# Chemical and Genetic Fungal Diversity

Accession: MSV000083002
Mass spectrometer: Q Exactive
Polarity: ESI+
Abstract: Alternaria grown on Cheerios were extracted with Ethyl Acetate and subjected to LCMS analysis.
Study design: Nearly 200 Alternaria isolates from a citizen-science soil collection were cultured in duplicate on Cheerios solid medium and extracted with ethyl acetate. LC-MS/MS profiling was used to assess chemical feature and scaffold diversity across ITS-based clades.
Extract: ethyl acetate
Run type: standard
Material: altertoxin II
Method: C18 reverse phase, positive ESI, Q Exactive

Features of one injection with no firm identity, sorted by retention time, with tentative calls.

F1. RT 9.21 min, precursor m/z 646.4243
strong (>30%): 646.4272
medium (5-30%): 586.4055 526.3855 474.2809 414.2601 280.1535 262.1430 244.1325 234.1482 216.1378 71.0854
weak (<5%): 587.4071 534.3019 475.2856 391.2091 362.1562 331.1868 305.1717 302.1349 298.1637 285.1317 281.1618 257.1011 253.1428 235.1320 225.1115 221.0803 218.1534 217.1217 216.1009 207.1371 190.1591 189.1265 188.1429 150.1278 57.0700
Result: Likely formula C35H61NO8 ([M+Na]+, ion C35H61NNaO8+). Confidence 0.74.
Peaks: m/z 57.0700 C4H9+ | m/z 71.0854 C5H11+ | m/z 150.1278 C10H16N+ | m/z 188.1429 C13H18N+ | m/z 189.1265 C13H17O+ | m/z 190.1591 C13H20N+ | m/z 207.1371 C13H19O2+ | m/z 216.1009 C13H14NO2+ | m/z 216.1378 C14H18NO+ | m/z 217.1217 C14H17O2+ | m/z 218.1534 C14H20NO+ | m/z 221.0803 C12H13O4+ | m/z 225.1115 C12H17O4+ | m/z 234.1482 C14H20NO2+ | m/z 235.1320 C14H19O3+ | m/z 244.1325 C15H18NO2+ | m/z 253.1428 C14H21O4+ | m/z 257.1011 C12H17O6+ | m/z 262.1430 C15H20NO3+ | m/z 280.1535 C15H22NO4+ | m/z 285.1317 C14H21O6+ | m/z 298.1637 C15H24NO5+ | m/z 302.1349 C15H21NNaO4+ | m/z 305.1717 C16H26NaO4+ | m/z 331.1868 C18H28NaO4+ | m/z 362.1562 C17H25NNaO6+ | m/z 414.2601 C23H37NNaO4+ | m/z 474.2809 C25H41NNaO6+ | m/z 526.3855 C31H53NNaO4+ | m/z 534.3019 C27H45NNaO8+ | m/z 586.4055 C33H57NNaO6+ | m/z 646.4272 C35H61NNaO8+ (precursor)

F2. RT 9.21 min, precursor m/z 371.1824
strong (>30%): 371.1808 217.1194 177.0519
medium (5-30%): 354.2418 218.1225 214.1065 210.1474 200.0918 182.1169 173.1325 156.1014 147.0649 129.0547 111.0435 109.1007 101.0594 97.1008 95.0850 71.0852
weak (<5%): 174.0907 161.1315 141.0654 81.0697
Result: Fragments with one fitting formula: 173.1325 C13H17+, 161.1315 C12H17+, 156.1014 C8H14NO2+, 147.0649 C6H11O4+, 129.0547 C6H9O3+, 109.1007 C8H13+, 101.0594 C5H9O2+, 97.1008 C7H13+, 95.0850 C7H11+, 81.0697 C6H9+, 71.0852 C5H11+.

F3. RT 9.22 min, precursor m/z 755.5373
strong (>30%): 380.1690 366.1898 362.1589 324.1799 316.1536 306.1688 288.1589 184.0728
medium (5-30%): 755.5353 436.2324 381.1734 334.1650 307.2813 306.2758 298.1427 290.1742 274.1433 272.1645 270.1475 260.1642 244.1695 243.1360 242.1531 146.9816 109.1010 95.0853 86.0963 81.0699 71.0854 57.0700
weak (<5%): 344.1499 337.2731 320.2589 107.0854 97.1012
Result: Fragments with one fitting formula: 109.1010 C8H13+, 95.0853 C7H11+, 86.0963 C5H12N+, 81.0699 C6H9+, 71.0854 C5H11+, 57.0700 C4H9+.

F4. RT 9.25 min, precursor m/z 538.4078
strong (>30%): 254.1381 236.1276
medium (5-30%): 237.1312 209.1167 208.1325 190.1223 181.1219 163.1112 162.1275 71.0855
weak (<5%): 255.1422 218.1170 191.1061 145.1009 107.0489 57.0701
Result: Tentative composition C31H56NO6+. This ion alone may not settle the call. Confidence 0.69.
Peaks: m/z 57.0701 C4H9+ | m/z 71.0855 C5H11+ | m/z 107.0489 C7H7O+ | m/z 145.1009 C11H13+ | m/z 162.1275 C11H16N+ | m/z 163.1112 C11H15O+ | m/z 181.1219 C11H17O2+ | m/z 190.1223 C12H16NO+ | m/z 191.1061 C12H15O2+ | m/z 208.1325 C12H18NO2+ | m/z 209.1167 C12H17O3+ | m/z 218.1170 C13H16NO2+ | m/z 236.1276 C13H18NO3+ | m/z 254.1381 C13H20NO4+

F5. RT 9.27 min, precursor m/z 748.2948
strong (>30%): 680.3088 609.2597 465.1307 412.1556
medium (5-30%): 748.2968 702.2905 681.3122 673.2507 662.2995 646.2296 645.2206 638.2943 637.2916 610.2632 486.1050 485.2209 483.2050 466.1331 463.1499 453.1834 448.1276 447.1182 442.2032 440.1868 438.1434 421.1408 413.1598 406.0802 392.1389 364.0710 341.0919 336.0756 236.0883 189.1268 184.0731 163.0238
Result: Tentative formulas, best first: C37H50NO13S+, score 0.08. Neutral losses: CH2O2 to 702.2905.

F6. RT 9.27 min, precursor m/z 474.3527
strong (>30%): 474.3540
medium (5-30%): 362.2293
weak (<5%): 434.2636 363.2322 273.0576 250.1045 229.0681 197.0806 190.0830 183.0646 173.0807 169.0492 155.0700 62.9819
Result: Fragments with one fitting formula: 169.0492 C8H9O4+, 155.0700 C8H11O3+.

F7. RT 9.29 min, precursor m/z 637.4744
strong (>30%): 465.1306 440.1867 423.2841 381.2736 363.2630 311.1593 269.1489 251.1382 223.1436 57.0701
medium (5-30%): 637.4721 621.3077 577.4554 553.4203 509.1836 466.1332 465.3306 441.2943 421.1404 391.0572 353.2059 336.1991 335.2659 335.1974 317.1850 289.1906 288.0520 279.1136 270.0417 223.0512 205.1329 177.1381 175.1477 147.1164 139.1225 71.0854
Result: Fragments with one fitting formula: 147.1164 C11H15+, 139.1225 C8H15N2+, 71.0854 C5H11+, 57.0701 C4H9+.

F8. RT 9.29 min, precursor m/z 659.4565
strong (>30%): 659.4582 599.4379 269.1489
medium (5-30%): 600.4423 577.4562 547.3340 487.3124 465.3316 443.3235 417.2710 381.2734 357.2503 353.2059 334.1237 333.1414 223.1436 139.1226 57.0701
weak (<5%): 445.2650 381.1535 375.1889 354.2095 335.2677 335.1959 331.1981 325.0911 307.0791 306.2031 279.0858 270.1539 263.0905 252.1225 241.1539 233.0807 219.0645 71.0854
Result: Fragments with one fitting formula: 139.1226 C8H15N2+, 71.0854 C5H11+, 57.0701 C4H9+.

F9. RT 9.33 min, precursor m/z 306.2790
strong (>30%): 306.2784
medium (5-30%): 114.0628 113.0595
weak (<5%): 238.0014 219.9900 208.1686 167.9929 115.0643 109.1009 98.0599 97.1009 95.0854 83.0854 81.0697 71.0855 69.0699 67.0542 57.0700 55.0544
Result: The ion is C20H36NO+. May be an in-source fragment.

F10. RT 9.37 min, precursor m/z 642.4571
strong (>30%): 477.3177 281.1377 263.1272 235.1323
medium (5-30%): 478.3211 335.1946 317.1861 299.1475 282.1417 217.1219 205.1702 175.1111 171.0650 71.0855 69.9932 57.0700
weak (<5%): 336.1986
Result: Tentative composition C35H64NO9+. This ion alone may not settle the call. Confidence 0.74.
Peaks: m/z 57.0700 C4H9+ | m/z 71.0855 C5H11+ | m/z 171.0650 C8H11O4+ | m/z 175.1111 C12H15O+ | m/z 217.1219 C14H17O2+ | m/z 235.1323 C14H19O3+ | m/z 263.1272 C15H19O4+ | m/z 281.1377 C15H21O5+ | m/z 299.1475 C15H23O6+

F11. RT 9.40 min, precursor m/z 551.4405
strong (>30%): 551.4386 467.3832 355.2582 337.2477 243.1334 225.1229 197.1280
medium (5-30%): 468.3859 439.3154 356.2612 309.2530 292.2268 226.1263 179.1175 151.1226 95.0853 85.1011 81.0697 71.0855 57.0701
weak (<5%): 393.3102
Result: Tentative composition C32H59N2O5+. Confidence 0.63.
Peaks: m/z 57.0701 C4H9+ | m/z 71.0855 C5H11+ | m/z 81.0697 C6H9+ | m/z 85.1011 C6H13+ | m/z 95.0853 C7H11+ | m/z 151.1226 C9H15N2+ | m/z 179.1175 C10H15N2O+ | m/z 197.1280 C10H17N2O2+ | m/z 225.1229 C11H17N2O3+ | m/z 243.1334 C11H19N2O4+ | m/z 292.2268 C18H30NO2+ | m/z 309.2530 C18H33N2O2+ | m/z 337.2477 C19H33N2O3+ | m/z 355.2582 C19H35N2O4+ | m/z 393.3102 C23H41N2O3+ | m/z 439.3154 C24H43N2O5+ | m/z 467.3832 C27H51N2O4+ | m/z 551.4386 C32H59N2O5+ (precursor)

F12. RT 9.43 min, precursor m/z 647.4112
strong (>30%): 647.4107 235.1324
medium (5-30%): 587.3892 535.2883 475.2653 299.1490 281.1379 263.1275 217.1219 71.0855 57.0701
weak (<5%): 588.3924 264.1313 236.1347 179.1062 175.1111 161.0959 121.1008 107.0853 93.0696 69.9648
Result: Tentative composition C35H60NaO9+. Confidence 0.76.
Peaks: m/z 57.0701 C4H9+ | m/z 71.0855 C5H11+ | m/z 93.0696 C7H9+ | m/z 107.0853 C8H11+ | m/z 121.1008 C9H13+ | m/z 161.0959 C11H13O+ | m/z 175.1111 C12H15O+ | m/z 179.1062 C11H15O2+ | m/z 217.1219 C14H17O2+ | m/z 235.1324 C14H19O3+ | m/z 263.1275 C15H19O4+ | m/z 281.1379 C15H21O5+ | m/z 299.1490 C15H23O6+ | m/z 475.2653 C25H40NaO7+ | m/z 535.2883 C27H44NaO9+ | m/z 587.3892 C33H56NaO7+ | m/z 647.4107 C35H60NaO9+ (precursor)

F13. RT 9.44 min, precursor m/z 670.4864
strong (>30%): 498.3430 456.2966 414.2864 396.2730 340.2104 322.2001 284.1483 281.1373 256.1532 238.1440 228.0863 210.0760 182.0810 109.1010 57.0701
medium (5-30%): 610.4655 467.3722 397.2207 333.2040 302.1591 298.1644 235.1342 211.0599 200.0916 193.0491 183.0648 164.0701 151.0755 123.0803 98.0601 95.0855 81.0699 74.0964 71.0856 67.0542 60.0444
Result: Tentative composition C37H68NO9+. Confidence 0.59.
Peaks: m/z 57.0701 C4H9+ | m/z 60.0444 C2H6NO+ | m/z 67.0542 C5H7+ | m/z 71.0856 C5H11+ | m/z 74.0964 C4H12N+ | m/z 81.0699 C6H9+ | m/z 95.0855 C7H11+ | m/z 98.0601 C5H8NO+ | m/z 109.1010 C8H13+ | m/z 123.0803 C8H11O+ | m/z 151.0755 C9H11O2+ | m/z 164.0701 C9H10NO2+ | m/z 182.0810 C9H12NO3+ | m/z 183.0648 C9H11O4+ | m/z 193.0491 C10H9O4+ | m/z 200.0916 C9H14NO4+ | m/z 210.0760 C10H12NO4+ | m/z 211.0599 C10H11O5+ | m/z 228.0863 C10H14NO5+ | m/z 238.1440 C13H20NO3+ | m/z 256.1532 C13H22NO4+ | m/z 281.1373 C15H21O5+ | m/z 284.1483 C14H22NO5+ | m/z 298.1644 C15H24NO5+ | m/z 302.1591 C14H24NO6+ | m/z 322.2001 C18H28NO4+ | m/z 333.2040 C20H29O4+ | m/z 340.2104 C18H30NO5+ | m/z 396.2730 C22H38NO5+ | m/z 397.2207 C21H33O7+ | m/z 467.3722 C28H51O5+ | m/z 498.3430 C27H48NO7+ | m/z 610.4655 C35H64NO7+

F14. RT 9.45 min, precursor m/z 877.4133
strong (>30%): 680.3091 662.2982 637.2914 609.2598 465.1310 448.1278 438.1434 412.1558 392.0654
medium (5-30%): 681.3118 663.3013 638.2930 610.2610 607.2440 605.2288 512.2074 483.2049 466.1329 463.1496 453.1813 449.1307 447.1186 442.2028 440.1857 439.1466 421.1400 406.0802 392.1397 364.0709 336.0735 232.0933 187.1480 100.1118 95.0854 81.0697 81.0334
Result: Fragments with one fitting formula: 100.1118 C6H14N+, 95.0854 C7H11+, 81.0697 C6H9+, 81.0334 C5H5O+.

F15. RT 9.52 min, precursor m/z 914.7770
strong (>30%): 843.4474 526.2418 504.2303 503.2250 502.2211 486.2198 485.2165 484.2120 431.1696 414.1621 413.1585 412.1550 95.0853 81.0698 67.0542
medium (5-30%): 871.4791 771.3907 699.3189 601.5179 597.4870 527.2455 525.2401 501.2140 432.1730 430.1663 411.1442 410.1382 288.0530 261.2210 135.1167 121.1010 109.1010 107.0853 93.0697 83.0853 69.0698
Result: The ion is C57H104NO7+.
